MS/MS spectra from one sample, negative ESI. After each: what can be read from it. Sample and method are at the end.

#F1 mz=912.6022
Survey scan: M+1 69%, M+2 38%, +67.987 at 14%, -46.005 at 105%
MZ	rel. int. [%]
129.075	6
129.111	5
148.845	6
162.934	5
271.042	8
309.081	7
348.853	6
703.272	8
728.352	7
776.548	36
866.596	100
Losses from the precursor: CH2O2 to 866.596. Tentative composition C49H87NO12P-. This ion alone may not settle the call. Retention 11.1 min. Energy setting: 35.

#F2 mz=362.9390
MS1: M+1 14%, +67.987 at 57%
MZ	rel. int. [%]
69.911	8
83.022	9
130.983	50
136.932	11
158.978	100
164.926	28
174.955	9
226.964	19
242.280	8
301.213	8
Reads as inorganic or metal-containing ion. Confidence 0.80. Retention 11.1 min. Energy setting: 35.

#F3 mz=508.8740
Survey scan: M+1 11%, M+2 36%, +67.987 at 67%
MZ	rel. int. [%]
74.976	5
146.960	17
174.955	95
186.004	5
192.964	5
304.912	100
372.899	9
Reads as inorganic or metal-containing ion. Confidence 0.80. Retention 11.1 min. Energy setting: 35.

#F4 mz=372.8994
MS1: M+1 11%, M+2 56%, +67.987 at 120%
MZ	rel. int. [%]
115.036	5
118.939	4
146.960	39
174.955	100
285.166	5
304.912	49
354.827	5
Reads as inorganic or metal-containing ion. Confidence 0.80. Retention 11.1 min. Energy setting: 35.

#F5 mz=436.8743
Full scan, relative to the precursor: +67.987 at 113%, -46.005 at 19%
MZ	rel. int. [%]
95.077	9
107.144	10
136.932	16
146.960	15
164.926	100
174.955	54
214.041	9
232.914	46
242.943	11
Reads as inorganic or metal-containing ion. Confidence 0.80. Retention 11.2 min. Energy setting: 35.

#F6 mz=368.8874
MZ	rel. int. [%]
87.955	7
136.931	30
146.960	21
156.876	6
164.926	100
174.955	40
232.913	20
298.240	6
Reads as inorganic or metal-containing ion. Confidence 0.80. The spectrum may be mixed. Retention 11.2 min. Energy setting: 35.

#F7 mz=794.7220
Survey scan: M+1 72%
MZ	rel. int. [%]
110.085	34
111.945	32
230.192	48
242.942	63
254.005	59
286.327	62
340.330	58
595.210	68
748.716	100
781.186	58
Losses from the precursor: CH2O2 to 748.716. Tentative composition C49H96NO6-. Some main peaks are unassigned, so the spectrum may be mixed. Retention 11.2 min. Energy setting: 35.

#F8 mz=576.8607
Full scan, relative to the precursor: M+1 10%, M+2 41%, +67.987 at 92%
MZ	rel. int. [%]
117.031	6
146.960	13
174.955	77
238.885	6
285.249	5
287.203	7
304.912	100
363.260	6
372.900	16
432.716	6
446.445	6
Reads as inorganic or metal-containing ion. Confidence 0.80. Retention 11.2 min. Energy setting: 35.

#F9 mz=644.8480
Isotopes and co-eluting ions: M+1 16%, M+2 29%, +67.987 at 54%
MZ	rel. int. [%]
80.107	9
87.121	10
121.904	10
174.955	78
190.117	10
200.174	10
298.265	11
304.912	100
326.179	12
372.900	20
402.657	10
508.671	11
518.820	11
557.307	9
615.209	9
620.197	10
Reads as inorganic or metal-containing ion. Confidence 0.80. Retention 11.2 min. Energy setting: 35.

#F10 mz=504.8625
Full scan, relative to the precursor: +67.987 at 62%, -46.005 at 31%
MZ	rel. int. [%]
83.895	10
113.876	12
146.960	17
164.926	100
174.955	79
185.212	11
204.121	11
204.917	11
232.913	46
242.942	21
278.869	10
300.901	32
Reads as inorganic or metal-containing ion. Confidence 0.80. Retention 11.2 min. Energy setting: 35.

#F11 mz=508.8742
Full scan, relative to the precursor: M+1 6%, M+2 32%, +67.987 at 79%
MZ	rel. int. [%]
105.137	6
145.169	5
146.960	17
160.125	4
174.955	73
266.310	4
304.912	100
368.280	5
Reads as inorganic or metal-containing ion. Confidence 0.80. Retention 11.2 min. Energy setting: 35.

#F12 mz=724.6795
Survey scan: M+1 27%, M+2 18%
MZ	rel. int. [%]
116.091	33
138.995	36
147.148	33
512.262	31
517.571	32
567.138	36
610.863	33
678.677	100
Losses from the precursor: CH2O2 to 678.677. Likely the lipid Cer 44:0;O2 (C44H89NO3, [M+HCOO]-). Some main peaks are unassigned, so the spectrum may be mixed. Retention 11.2 min. Energy setting: 35.

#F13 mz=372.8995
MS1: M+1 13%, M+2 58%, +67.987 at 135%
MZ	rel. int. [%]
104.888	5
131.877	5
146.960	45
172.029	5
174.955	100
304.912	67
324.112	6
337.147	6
Reads as inorganic or metal-containing ion. Confidence 0.80. Retention 11.2 min. Energy setting: 35.

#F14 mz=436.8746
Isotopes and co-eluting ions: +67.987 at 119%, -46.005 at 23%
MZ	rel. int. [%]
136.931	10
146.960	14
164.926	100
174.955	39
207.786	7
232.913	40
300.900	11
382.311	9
Reads as inorganic or metal-containing ion. Confidence 0.80. Retention 11.2 min. Energy setting: 35.

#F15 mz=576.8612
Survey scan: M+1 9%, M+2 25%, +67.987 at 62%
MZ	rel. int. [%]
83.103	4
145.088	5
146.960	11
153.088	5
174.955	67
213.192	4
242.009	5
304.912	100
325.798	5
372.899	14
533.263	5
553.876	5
Reads as inorganic or metal-containing ion. Confidence 0.80. Retention 11.2 min. Energy setting: 35.

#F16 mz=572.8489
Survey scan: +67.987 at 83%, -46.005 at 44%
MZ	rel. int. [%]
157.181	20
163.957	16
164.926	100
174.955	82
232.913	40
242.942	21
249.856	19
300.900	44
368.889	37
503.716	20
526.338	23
Reads as inorganic or metal-containing ion. Confidence 0.80. Retention 11.2 min. Energy setting: 35.

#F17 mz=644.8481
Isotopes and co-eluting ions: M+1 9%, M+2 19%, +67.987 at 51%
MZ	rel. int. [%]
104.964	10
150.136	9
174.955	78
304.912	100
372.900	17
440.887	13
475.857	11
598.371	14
Reads as inorganic or metal-containing ion. Confidence 0.80. Retention 11.2 min. Energy setting: 35.

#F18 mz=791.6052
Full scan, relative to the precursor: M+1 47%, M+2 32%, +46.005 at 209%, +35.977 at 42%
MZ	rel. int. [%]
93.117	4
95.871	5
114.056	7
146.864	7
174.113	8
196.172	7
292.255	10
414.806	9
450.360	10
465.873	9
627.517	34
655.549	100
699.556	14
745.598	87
Losses from the precursor: CH2O2 to 745.598. No formula scored well. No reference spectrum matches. Retention 11.2 min. Energy setting: 35.

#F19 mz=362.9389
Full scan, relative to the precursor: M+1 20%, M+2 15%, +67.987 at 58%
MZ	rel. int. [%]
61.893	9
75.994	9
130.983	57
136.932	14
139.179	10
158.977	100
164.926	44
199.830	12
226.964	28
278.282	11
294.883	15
Reads as inorganic or metal-containing ion. Confidence 0.80. Retention 11.2 min. Energy setting: 35.

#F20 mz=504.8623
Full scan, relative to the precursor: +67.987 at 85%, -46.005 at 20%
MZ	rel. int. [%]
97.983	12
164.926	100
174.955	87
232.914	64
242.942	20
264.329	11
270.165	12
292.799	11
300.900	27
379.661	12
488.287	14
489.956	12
Reads as inorganic or metal-containing ion. Confidence 0.80. Retention 11.2 min. Energy setting: 35.

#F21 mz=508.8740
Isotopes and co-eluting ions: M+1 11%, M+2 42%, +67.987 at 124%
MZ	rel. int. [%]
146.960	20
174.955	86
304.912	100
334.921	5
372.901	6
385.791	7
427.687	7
Reads as inorganic or metal-containing ion. Confidence 0.80. Retention 11.2 min. Energy setting: 35.

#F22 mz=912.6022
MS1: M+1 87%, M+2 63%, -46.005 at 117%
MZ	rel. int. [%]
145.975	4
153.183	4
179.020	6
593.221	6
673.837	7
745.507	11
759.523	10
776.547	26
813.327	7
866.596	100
Losses from the precursor: CH2O2 to 866.596. Tentative composition C49H87NO12P-. This ion alone may not settle the call. Retention 11.2 min. Energy setting: 35.

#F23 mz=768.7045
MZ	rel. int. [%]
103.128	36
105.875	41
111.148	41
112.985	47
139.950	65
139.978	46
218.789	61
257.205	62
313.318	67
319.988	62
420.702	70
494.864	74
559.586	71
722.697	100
Losses from the precursor: CH2O2 to 722.697. Tentative composition C47H94NO6-. Some main peaks are unassigned, so the spectrum may be mixed. The spectrum may be mixed. Retention 11.3 min. Energy setting: 35.

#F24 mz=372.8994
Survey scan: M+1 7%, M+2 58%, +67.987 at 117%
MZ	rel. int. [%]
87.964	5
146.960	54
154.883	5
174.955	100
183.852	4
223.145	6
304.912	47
Reads as inorganic or metal-containing ion. Confidence 0.80. Retention 11.3 min. Energy setting: 35.

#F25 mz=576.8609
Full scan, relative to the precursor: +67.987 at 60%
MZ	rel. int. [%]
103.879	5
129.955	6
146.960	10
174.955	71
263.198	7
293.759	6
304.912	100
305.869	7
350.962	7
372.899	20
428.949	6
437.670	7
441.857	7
Reads as inorganic or metal-containing ion. Confidence 0.80. Retention 11.3 min. Energy setting: 35.

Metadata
Organism: Homo sapiens
MS platform: Obitrap ID-X Tribrid
Study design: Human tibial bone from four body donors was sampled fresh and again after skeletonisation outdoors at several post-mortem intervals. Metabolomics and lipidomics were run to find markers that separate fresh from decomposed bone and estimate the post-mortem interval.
Decomposition stage: Fresh
Method: HILIC, negative ESI, metabolomics
Time: 2-10 days (fresh, pre-placement)
Material: tibial bone
Clinical group: deceased body donor
Data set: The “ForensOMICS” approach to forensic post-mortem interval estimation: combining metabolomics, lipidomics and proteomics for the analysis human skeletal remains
